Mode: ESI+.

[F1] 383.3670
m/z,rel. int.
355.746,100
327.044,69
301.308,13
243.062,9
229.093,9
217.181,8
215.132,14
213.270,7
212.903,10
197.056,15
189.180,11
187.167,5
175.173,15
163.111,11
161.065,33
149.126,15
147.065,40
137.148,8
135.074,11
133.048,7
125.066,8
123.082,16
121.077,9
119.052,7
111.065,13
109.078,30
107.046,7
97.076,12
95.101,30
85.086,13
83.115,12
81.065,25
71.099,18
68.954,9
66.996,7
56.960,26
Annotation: Formula: undetermined. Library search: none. Eluted at 2516 s.

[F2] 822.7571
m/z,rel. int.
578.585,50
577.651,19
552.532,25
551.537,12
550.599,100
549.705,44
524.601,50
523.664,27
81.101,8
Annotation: Tentative composition C51H100NO6+. This scan alone may not settle the call. Eluted at 2517 s.

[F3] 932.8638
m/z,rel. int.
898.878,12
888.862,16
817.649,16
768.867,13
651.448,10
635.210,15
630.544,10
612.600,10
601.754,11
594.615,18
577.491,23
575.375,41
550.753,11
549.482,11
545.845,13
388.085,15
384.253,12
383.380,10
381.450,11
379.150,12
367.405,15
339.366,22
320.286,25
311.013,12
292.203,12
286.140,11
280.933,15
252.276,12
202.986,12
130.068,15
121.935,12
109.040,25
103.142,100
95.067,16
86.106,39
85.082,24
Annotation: Tentative composition C59H114NO6+. Much of the strong signal is not assigned to this ion. Eluted at 2517 s.

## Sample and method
Species: Homo sapiens
MS platform: Orbitrap Eclipse
Material: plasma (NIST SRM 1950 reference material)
Method: MS/MS in quadrupole linear ion trap
Project: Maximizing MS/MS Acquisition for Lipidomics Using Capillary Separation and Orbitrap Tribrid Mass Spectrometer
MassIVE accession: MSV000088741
